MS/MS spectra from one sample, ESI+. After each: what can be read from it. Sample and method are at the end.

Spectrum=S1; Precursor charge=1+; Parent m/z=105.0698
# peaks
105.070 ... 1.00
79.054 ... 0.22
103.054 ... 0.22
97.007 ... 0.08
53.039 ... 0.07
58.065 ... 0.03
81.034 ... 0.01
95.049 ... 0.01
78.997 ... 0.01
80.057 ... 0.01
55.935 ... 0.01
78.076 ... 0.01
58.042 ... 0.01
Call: Composition C8H9+; not identified further. Eluted at 40 s.

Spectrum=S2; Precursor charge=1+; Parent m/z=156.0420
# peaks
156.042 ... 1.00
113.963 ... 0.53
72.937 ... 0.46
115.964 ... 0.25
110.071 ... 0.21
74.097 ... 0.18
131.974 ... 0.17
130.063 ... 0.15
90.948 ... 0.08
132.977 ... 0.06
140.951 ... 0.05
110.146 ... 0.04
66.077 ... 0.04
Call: Unassigned. Eluted at 77 s.

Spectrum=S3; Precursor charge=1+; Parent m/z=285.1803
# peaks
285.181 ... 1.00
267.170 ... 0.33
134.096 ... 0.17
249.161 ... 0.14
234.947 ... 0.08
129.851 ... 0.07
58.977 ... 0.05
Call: Best ion formula, uncertain: C14H25N2O4+. A better scan would help confirm this. Eluted at 122 s.
Peak assignments: 285.181: precursor; 267.170: C14H23N2O3+ (loss of H2O); 134.096: C9H12N+
Ranked candidates for C14H24N2O4 [M+H]+: OCCN(CCO)c1ccccc1N(CCO)CCO: 0.19; CC(C)(C)CCc1nc2n(c1CO)CC(O)C(O)C2O: 0.04; CC(C)(C)CCc1cn2c(n1)C(O)C(O)C(O)C2CO: 0.03; none of these: 0.74

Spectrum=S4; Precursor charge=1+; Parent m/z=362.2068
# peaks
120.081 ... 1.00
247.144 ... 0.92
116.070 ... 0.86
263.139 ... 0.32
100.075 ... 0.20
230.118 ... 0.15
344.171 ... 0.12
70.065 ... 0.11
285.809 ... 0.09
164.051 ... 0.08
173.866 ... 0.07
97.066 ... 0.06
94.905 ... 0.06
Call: Tentatively Val-Phe-Pro, CC(C)C(N)C(=O)NC(Cc1ccccc1)C(=O)N1CCCC1C(=O)O or a related isomer (C19H27N3O4, [M+H]+). Class: Carboxylic acids and derivatives. Eluted at 162 s.
Peak assignments: 263.139: C14H19N2O3+ (loss of C5H9NO); 247.144: C14H19N2O2+; 230.118: C14H16NO2+; 120.081: C8H10N+; 116.070: C5H10NO2+; 100.075: C5H10NO+; 70.065: C4H8N+

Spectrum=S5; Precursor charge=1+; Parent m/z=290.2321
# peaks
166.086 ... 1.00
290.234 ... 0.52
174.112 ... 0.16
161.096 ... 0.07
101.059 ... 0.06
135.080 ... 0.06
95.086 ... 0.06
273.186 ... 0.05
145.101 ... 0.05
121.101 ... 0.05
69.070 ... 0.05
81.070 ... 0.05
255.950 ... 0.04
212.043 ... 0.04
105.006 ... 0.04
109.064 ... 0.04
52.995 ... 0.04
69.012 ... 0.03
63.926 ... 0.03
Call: Fragments with one fitting formula: 174.112 C8H16NO3+, 101.059 C5H9O2+. Eluted at 182 s.

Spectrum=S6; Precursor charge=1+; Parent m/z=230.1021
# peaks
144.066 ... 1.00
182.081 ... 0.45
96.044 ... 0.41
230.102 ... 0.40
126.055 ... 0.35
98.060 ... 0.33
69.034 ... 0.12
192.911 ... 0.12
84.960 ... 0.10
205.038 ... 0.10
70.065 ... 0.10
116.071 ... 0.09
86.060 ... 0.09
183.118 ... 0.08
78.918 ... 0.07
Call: Best ion formula, uncertain: C10H16NO5+. Eluted at 184 s.
Peak assignments: 230.102: precursor; 182.081: C9H12NO3+ (loss of CH4O2); 144.066: C6H10NO3+ (loss of C4H6O2); 126.055: C6H8NO2+; 116.071: C5H10NO2+; 98.060: C5H8NO+; 96.044: C5H6NO+; 86.060: C4H8NO+; 70.065: C4H8N+; 69.034: C4H5O+

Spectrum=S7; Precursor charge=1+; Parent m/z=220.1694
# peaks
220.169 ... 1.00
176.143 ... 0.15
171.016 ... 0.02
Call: Ion C14H22NO+, likely [M+H]+ of C14H21NO; structure open. A better scan would help confirm this. Eluted at 187 s.
Peak assignments: 220.169: precursor; 176.143: C12H18N+ (loss of C2H4O)
Ranked candidates for C14H21NO [M+H]+: CC(=O)C1CC(C2(C)C=CC=CC2)CN1C: 0.10; C=C1CC2C(=O)CCC3(CC)CCCN1C23: 0.05; none of these: 0.85

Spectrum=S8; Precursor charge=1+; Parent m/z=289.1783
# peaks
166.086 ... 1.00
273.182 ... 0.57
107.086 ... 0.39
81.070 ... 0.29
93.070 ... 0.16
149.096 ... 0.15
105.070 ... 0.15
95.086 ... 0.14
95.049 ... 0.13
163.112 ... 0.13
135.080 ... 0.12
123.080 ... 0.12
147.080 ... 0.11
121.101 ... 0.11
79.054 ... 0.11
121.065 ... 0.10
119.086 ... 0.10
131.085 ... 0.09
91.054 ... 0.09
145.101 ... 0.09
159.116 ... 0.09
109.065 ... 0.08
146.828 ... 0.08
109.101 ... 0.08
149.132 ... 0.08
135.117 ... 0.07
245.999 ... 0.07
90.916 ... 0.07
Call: Best ion formula, uncertain: C18H25O3+. Eluted at 211 s.
Peak assignments: 163.112: C11H15O+; 159.116: C12H15+; 149.132: C11H17+; 149.096: C10H13O+; 147.080: C10H11O+; 145.101: C11H13+; 135.117: C10H15+; 135.080: C9H11O+; 131.085: C10H11+; 123.080: C8H11O+; 121.101: C9H13+; 121.065: C8H9O+; 119.086: C9H11+; 109.101: C8H13+; 109.065: C7H9O+; 107.086: C8H11+; 105.070: C8H9+; 95.086: C7H11+; 95.049: C6H7O+; 93.070: C7H9+; 91.054: C7H7+; 81.070: C6H9+; 79.054: C6H7+

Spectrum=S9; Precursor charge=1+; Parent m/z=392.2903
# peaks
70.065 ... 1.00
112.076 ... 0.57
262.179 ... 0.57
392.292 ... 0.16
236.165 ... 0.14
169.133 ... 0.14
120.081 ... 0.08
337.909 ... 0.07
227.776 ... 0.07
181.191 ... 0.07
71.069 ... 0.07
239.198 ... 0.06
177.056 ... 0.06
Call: Fragments with one fitting formula: 120.081 C8H10N+, 112.076 C6H10NO+, 70.065 C4H8N+. Eluted at 217 s.

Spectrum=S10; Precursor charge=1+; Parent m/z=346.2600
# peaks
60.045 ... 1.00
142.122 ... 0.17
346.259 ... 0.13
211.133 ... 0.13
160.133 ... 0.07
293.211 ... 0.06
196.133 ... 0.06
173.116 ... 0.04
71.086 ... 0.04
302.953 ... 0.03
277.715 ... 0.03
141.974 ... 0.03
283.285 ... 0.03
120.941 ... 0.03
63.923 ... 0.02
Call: Fragments with one fitting formula: 160.133 C8H18NO2+, 142.122 C8H16NO+, 60.045 C2H6NO+. Eluted at 217 s.

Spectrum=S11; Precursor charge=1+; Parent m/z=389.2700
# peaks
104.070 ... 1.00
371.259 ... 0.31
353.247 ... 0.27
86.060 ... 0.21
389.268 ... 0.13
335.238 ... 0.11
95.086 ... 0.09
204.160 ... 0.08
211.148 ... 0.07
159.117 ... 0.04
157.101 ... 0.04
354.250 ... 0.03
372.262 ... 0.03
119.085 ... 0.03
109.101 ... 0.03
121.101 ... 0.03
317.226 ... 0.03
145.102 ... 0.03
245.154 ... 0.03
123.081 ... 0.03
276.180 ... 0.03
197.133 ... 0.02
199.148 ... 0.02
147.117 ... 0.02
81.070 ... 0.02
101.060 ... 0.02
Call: Precursor loses 3 H2O to 335.238. Fragments with one fitting formula: 104.070 C4H10NO2+, 95.086 C7H11+, 86.060 C4H8NO+. Eluted at 219 s.

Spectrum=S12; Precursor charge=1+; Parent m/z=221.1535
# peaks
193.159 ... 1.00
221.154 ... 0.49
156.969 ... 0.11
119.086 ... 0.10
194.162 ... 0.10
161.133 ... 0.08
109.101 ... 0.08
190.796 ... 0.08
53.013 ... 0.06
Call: Best ion formula, uncertain: C14H21O2+. Eluted at 225 s.
Peak assignments: 221.154: precursor; 193.159: C13H21O+ (loss of CO); 161.133: C12H17+ (loss of C2H4O2); 119.086: C9H11+; 109.101: C8H13+

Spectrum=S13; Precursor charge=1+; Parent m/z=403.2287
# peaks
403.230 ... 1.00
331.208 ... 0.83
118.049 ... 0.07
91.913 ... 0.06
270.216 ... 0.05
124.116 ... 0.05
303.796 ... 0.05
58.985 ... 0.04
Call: Ion C18H36NaO8+, likely [M+Na]+ of C18H36O8; structure open. A better scan would help confirm this. Eluted at 233 s.
Peak assignments: 403.230: precursor; 331.208: C15H32NaO6+ (loss of C3H4O2)
Ranked candidates for C18H36O8 [M+Na]+: CCC(C)COCCOCCOCCOCCOCCOCCC(=O)O: 0.27; CCCCCOCCOCCOCCOCCOCCOCCC(=O)O: 0.24; none of these: 0.49

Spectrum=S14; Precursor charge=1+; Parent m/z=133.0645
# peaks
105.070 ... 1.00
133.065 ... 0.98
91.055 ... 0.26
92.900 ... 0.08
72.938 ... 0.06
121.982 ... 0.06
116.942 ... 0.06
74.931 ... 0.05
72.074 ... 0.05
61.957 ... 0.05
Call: Composition C9H9O+; not identified further. A better scan would help confirm this. Eluted at 256 s.
Peak assignments: 133.065: precursor; 105.070: C8H9+ (loss of CO); 91.055: C7H7+ (loss of C2H2O)
Ranked candidates: indan-2-one, O=C1Cc2ccccc2C1 as [M+H]+: 0.05; Phenylacetylcarbinol, CC(=O)C(O)c1ccccc1 as [M+H-H2O]+: 0.05; none of these: 0.90

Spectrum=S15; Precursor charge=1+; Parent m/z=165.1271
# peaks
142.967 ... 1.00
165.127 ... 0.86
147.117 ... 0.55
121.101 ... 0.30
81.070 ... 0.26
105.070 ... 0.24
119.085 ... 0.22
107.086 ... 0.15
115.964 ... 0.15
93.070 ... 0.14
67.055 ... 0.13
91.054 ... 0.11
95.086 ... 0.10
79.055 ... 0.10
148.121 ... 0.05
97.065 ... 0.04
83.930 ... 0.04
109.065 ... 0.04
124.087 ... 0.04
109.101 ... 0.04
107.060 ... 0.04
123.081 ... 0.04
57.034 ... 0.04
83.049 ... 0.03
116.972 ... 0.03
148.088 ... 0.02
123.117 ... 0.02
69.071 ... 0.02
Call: Composition C11H17O+; not identified further. May be an in-source fragment. Eluted at 300 s.
Peak assignments: 165.127: precursor; 147.117: C11H15+ (loss of H2O); 121.101: C9H13+ (loss of C2H4O); 119.085: C9H11+ (loss of C2H6O); 109.101: C8H13+ (loss of C3H4O); 109.065: C7H9O+ (loss of C4H8); 107.086: C8H11+ (loss of C3H6O); 105.070: C8H9+ (loss of C3H8O); 97.065: C6H9O+ (loss of C5H8); 95.086: C7H11+ (loss of C4H6O); 93.070: C7H9+ (loss of C4H8O); 91.054: C7H7+ (loss of C4H10O); 81.070: C6H9+ (loss of C5H8O); 79.055: C6H7+ (loss of C5H10O); 67.055: C5H7+ (loss of C6H10O)

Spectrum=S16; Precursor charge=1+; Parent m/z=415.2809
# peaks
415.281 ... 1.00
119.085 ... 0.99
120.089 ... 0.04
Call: Ion C24H40NaO4+, likely [M+Na]+ of C24H40O4; structure open. Eluted at 346 s.
Peak assignments: 415.281: precursor; 119.085: C9H11+
Ranked candidates for C24H40O4 [M+Na]+: Deoxycholic acid, CC(CCC(=O)O)C1CCC2C3CCC4CC(O)CCC4(C)C3CC(O)C12C: 0.10; CCCCC(C)CC(O)C=CC1C(O)CC2C=C(CCCCC(=O)OC)CC21: 0.05; Hyodeoxycholic acid, CC(CCC(=O)O)C1CCC2C3CC(O)C4CC(O)CCC4(C)C3CCC12C: 0.05; ChenoDeoxyCholic acid, CC(CCC(=O)O)C1CCC2C3C(O)CC4CC(O)CCC4(C)C3CCC12C: 0.03; COC(=O)CC(C)C1CCC2C3C(O)CC4CC(O)CCC4(C)C3CCC12C: 0.03; none of these: 0.74

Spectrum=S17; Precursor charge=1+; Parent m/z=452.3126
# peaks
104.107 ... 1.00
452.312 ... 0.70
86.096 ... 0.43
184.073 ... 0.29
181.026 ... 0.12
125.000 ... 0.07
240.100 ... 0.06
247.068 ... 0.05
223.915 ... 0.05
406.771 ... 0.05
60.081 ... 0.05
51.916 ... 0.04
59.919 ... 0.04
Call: Ion C22H47NO6P+, likely [M+H]+ of C22H46NO6P; structure open. Class: Glycerophospholipids. Eluted at 350 s.
Peak assignments: 452.312: precursor; 240.100: C8H19NO5P+; 184.073: C5H15NO4P+; 181.026: C5H10O5P+; 125.000: C2H6O4P+; 104.107: C5H14NO+; 86.096: C5H12N+; 60.081: C3H10N+

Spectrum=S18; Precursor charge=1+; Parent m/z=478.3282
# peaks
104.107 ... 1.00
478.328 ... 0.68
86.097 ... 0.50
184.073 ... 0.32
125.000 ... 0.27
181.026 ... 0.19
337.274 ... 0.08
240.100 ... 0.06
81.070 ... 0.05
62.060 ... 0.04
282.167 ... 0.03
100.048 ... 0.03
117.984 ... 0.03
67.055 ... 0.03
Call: Tentatively the lipid LPC O-16:2 (C24H48NO6P, [M+H]+). Eluted at 360 s.
Peak assignments: 478.328: precursor; 337.274: C21H37O3+; 240.100: C8H19NO5P+; 184.073: C5H15NO4P+; 181.026: C5H10O5P+; 125.000: C2H6O4P+; 104.107: C5H14NO+; 86.097: C5H12N+; 81.070: C6H9+

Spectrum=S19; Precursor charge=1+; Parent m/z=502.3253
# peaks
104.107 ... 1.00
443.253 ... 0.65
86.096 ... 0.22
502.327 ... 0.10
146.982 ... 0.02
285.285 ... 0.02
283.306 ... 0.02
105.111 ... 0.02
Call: Ion C24H50NNaO6P+, likely [M+Na]+ of C24H50NO6P; structure open. Class: Glycerophospholipids. Eluted at 388 s.
Peak assignments: 502.327: precursor; 443.253: C21H41NaO6P+ (loss of C3H9N); 104.107: C5H14NO+; 86.096: C5H12N+

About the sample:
Source: Mus musculus
MS platform: Q Exactive
Sleep: ad libitum
Treatment: BBS (control)
Strain: C57BL/6N
Extract: methanol-water (1:1)
Material: stool
Time: surgery
Method: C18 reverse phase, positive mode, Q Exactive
Latitude and longitude as deposited: 42.06 N, 87.67 W
Data set: ONR Primary - Stool
Keywords: sleep, GNPS, ONR, Stool, Metabolomics
MassIVE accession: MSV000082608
